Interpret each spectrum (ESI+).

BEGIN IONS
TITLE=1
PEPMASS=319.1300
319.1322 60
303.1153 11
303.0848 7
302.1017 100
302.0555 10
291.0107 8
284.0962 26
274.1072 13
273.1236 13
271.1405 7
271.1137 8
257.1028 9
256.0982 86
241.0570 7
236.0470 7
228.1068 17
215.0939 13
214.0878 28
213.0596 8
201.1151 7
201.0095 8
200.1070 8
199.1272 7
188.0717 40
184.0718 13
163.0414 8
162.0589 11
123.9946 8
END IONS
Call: Mass differences fit NH3 to 302.1017, CH3NO to 274.1072, CH2O2 to 273.1236. Tentative formulas, best first: C16H19N2O5+ 0.88. The first would be C16H18N2O5 as [M+H]+. Under C16H19N2O5+: assigned ions: 302.1017 C16H16NO5+, 274.1072 C15H16NO4+, 273.1236 C15H17N2O3+, 256.0982 C15H14NO3+, 214.0878 C13H12NO2+, 200.1070 C13H14NO+, 188.0717 C11H10NO2+. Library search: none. tR 191 s.

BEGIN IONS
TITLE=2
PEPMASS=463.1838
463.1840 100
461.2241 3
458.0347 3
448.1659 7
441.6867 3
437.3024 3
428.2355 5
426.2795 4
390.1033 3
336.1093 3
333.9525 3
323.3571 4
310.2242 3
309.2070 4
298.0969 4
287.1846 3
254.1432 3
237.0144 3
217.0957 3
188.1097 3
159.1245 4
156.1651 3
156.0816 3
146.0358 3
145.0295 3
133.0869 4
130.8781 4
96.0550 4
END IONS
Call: Best ion formula, uncertain: C24H28N2NaO6+. Another ion of the same compound would help confirm this. tR 194 s.

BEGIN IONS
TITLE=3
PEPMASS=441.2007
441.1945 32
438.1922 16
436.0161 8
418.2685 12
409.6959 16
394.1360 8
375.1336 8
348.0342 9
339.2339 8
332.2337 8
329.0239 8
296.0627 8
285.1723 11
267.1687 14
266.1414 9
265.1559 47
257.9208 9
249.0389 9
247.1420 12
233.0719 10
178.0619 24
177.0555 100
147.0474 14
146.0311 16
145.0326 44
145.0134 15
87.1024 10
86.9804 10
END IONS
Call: Likely Diferuloyl putrescine, COc1cc(C=CC(=O)NCCCCNC(=O)C=Cc2ccc(O)c(OC)c2)ccc1O or a close isomer (C24H28N2O6, [M+H]+). Class: Cinnamic acids and derivatives. (p = 0.76). tR 194 s.
Peaks: m/z 145.0134 C5H5O5+ | m/z 177.0555 C10H9O3+ | m/z 233.0719 C15H9N2O+ | m/z 249.0389 C12H9O6+ | m/z 265.1559 C14H21N2O3+ | m/z 267.1687 C14H23N2O3+ | m/z 375.1336 C22H19N2O4+
Ranked candidates for C24H28N2O6 [M+H]+: Diferuloyl putrescine, COc1cc(C=CC(=O)NCCCCNC(=O)C=Cc2ccc(O)c(OC)c2)ccc1O: 45% | COc1ccc(C=CC(=O)NCCCCNC(=O)C=Cc2ccc(OC)c(O)c2)cc1O: 11% | none of these: 44%

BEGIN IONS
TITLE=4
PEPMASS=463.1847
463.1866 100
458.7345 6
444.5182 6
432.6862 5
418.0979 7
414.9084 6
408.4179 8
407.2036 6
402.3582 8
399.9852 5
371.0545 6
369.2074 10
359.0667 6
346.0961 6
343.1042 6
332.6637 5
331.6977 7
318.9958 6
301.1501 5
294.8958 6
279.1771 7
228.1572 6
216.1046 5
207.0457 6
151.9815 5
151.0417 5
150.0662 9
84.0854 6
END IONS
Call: Best ion formula, uncertain: C24H28N2NaO6+. Another ion of the same compound would help confirm this. tR 195 s.

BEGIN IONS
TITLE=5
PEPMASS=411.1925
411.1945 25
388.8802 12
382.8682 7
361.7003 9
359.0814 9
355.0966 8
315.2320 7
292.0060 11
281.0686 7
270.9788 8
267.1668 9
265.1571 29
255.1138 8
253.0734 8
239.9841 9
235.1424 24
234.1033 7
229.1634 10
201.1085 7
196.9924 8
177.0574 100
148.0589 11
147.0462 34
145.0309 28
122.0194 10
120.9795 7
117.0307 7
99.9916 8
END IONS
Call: Ion C23H27N2O5+, likely [M+H]+ of C23H26N2O5; structure open. Class: Cinnamic acids and derivatives. (p = 0.78). tR 198 s.
Peaks: m/z 117.0307 C3H5N2O3+ | m/z 235.1424 C13H19N2O2+ | m/z 255.1138 C15H15N2O2+ | m/z 265.1571 C19H21O+ | m/z 411.1945 precursor
Ranked candidates for C23H26N2O5 [M+H]+: COc1cc(C=CC(=O)NCCCCNC(=O)C=Cc2ccc(O)cc2)ccc1O: 44% | Coumaroyl feruloylputrescine, COc1cc(C=CC(=O)N(CCCCN)C(=O)C=Cc2ccc(O)cc2)ccc1O: 4% | none of these: 52%

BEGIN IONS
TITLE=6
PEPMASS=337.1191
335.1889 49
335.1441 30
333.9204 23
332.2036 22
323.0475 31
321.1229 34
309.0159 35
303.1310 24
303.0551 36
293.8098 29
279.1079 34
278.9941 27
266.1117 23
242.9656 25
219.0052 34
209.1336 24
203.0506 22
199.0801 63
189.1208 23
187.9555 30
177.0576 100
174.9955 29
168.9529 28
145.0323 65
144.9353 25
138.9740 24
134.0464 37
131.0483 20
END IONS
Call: Best ion formula, uncertain: C17H18N2NaO4+. Another ion of the same compound would help confirm this. tR 198 s.

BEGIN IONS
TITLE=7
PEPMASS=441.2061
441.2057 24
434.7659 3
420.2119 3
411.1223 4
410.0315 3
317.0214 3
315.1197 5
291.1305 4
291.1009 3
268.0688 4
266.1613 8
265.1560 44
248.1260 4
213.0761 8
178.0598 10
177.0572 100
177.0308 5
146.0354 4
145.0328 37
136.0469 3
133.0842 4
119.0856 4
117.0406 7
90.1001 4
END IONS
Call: Tentatively Diferuloyl putrescine, COc1cc(C=CC(=O)NCCCCNC(=O)C=Cc2ccc(O)c(OC)c2)ccc1O or a related isomer (C24H28N2O6, [M+H]+). A better scan would help confirm this. (p = 0.62). tR 201 s.
Peaks: m/z 119.0856 C9H11+ | m/z 177.0308 C8H5N2O3+ | m/z 213.0761 C10H13O5+ | m/z 265.1560 C14H21N2O3+ | m/z 441.2057 precursor
Ranked candidates for C24H28N2O6 [M+H]+: Diferuloyl putrescine, COc1cc(C=CC(=O)NCCCCNC(=O)C=Cc2ccc(O)c(OC)c2)ccc1O: 36% | COc1ccc(C=CC(=O)NCCCCNC(=O)C=Cc2ccc(OC)c(O)c2)cc1O: 13% | COc1cc(C=CC(=O)NCCCCNC(=O)C=Cc2cccc(O)c2OC)ccc1O: 4% | COc1cc(C=CC(=O)N(CCCCN)C(=O)C=Cc2ccc(O)c(OC)c2)ccc1O: 3% | none of these: 44%

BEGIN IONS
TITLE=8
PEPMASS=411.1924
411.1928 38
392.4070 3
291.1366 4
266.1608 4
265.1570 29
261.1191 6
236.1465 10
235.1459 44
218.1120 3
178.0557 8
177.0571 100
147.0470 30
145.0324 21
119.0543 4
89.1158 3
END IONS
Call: [M+H]+ of C23H26N2O5, probably COc1cc(C=CC(=O)NCCCCNC(=O)C=Cc2ccc(O)cc2)ccc1O. Class: Cinnamic acids and derivatives. (p = 0.70). tR 204 s.
Peaks: m/z 235.1459 C13H19N2O2+ from *NCCCCNC(=O)C=Cc1ccc(O)cc1 | m/z 265.1570 C19H21O+ | m/z 291.1366 C20H19O2+ | m/z 411.1928 precursor
Ranked candidates for C23H26N2O5 [M+H]+: COc1cc(C=CC(=O)NCCCCNC(=O)C=Cc2ccc(O)cc2)ccc1O: 70% | Coumaroyl feruloylputrescine, COc1cc(C=CC(=O)N(CCCCN)C(=O)C=Cc2ccc(O)cc2)ccc1O: 4% | none of these: 26%

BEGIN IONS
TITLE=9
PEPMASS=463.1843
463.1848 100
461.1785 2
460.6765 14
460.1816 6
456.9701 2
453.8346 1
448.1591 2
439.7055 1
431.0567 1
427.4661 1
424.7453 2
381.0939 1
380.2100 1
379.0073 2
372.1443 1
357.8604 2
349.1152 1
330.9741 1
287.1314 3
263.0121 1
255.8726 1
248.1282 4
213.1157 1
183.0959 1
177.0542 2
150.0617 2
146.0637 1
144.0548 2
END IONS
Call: The ion is C24H28N2NaO6+. A better scan would help confirm this. tR 208 s.

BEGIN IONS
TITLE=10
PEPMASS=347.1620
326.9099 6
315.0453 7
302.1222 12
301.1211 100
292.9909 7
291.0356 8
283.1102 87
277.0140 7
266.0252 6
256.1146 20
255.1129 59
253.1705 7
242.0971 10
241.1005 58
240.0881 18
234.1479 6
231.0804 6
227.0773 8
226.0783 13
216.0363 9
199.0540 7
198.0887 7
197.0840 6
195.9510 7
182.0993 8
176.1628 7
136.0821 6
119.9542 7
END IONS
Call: Best ion formula, uncertain: C18H23N2O5+. A better scan would help confirm this. tR 213 s.

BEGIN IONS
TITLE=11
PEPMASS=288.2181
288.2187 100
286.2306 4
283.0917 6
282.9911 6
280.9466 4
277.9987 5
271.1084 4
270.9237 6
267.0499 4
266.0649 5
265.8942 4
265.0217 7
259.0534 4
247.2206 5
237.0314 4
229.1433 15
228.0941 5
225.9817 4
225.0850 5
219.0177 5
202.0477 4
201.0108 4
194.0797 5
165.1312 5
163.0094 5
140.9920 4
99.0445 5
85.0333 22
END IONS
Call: The ion is C15H30NO4+. A better scan would help confirm this. tR 216 s.

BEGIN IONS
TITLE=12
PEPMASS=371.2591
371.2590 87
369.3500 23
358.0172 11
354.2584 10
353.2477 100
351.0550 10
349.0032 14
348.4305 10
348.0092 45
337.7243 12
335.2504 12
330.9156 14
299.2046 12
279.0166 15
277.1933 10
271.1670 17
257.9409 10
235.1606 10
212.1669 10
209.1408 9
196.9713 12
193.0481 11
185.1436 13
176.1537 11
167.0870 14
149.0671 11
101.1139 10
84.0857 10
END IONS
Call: The ion is C24H35O3+. Much of the strong signal is not assigned to this ion. tR 217 s.

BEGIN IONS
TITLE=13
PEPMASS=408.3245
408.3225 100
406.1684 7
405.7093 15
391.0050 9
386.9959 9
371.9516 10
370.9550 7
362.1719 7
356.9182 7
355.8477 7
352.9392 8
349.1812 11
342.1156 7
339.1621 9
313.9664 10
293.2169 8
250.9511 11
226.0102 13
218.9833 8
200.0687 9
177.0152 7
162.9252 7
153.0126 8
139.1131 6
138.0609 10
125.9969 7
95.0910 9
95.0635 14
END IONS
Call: Best ion formula, uncertain: C23H42N3O3+. A better scan would help confirm this. tR 219 s.

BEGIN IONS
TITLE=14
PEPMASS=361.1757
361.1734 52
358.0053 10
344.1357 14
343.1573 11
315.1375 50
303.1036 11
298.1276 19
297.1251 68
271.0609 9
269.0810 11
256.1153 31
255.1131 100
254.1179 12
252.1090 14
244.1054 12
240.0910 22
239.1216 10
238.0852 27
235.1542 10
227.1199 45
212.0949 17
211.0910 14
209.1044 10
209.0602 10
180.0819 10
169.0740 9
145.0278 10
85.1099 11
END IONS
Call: Best ion formula, uncertain: C19H25N2O5+. (p = 0.65). tR 220 s.
Peaks: m/z 145.0278 C9H5O2+ | m/z 180.0819 C13H10N+ | m/z 254.1179 C16H16NO2+ | m/z 255.1131 C15H15N2O2+ | m/z 269.0810 C16H13O4+ | m/z 297.1251 C17H17N2O3+ | m/z 361.1734 precursor
Ranked candidates for C19H24N2O5 [M+H]+: CCOC(=O)C(=NO)C1=NC2(CCCC2)Cc2cc(OC)c(OC)cc21: 44% | CCOC(=O)c1[nH]c(C=C2NC(=O)C(C)=C2CC)c(CC(=O)OC)c1C: 4% | none of these: 52%

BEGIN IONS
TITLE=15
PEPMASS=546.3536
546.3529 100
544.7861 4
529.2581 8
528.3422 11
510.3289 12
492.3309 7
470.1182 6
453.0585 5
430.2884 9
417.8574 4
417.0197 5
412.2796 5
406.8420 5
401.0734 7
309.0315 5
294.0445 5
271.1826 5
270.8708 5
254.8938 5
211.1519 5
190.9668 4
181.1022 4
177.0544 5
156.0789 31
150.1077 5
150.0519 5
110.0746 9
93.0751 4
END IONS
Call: The ion is C30H48N3O6+. A better scan would help confirm this. tR 223 s.

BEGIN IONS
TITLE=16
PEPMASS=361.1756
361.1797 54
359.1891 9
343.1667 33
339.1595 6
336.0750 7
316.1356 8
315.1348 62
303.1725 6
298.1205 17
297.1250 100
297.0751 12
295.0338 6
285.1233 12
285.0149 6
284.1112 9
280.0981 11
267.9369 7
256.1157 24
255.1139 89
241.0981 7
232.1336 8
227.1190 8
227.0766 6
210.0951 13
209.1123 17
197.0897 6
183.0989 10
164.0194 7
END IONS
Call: Mass differences fit H2O to 343.1667, C2H6O to 315.1348. Tentative formulas, best first: C19H25N2O5+ 0.82. The first would be C19H24N2O5 as [M+H]+. Under C19H25N2O5+: main product ions: 343.1667 C19H23N2O4+, 315.1348 C17H19N2O4+, 303.1725 C17H23N2O3+, 297.1250 C17H17N2O3+, 285.1233 C16H17N2O3+, 280.0981 C17H14NO3+, 255.1139 C15H15N2O2+, 241.0981 C14H13N2O2+, 232.1336 C14H18NO2+, 227.1190 C14H15N2O+, 209.1123 C7H17N2O5+, 183.0989 C5H15N2O5+. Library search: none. tR 226 s.

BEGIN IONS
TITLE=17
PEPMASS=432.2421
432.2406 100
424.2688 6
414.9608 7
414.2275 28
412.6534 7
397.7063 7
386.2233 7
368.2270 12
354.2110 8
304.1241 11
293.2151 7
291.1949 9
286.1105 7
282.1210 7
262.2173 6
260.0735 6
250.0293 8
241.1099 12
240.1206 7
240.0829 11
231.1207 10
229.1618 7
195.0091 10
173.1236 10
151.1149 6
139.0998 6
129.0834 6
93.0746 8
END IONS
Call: Mass differences fit CH2O2 + H2O to 368.2270, C8H13NO5 to 229.1618. No confident formula. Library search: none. tR 229 s.

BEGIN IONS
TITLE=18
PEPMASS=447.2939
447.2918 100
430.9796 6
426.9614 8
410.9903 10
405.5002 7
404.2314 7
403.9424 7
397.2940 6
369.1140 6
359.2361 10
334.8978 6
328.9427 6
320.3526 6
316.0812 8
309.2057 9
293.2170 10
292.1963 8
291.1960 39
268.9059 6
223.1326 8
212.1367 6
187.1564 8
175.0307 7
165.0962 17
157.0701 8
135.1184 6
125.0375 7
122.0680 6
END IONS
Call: Best ion formula, uncertain: C21H44NaO8+. Another ion of the same compound would help confirm this. tR 234 s.

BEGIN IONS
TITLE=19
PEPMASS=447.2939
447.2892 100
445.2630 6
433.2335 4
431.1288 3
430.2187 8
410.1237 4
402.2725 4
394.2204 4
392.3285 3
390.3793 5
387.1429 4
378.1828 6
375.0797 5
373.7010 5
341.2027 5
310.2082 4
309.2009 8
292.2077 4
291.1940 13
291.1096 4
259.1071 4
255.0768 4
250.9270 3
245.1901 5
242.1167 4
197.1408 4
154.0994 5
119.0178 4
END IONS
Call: Best ion formula, uncertain: C21H44NaO8+. Another ion of the same compound would help confirm this. tR 235 s.

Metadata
Sample origin: Homo sapiens
MS platform: impact
Sample metadata: extract: ethanol-water (9:1); time: day 24; clinical group: healthy; material: feces; method: C18 reverse phase, ESI positive, Maxis Impact HD
Title: Malawi Legume Study
Repository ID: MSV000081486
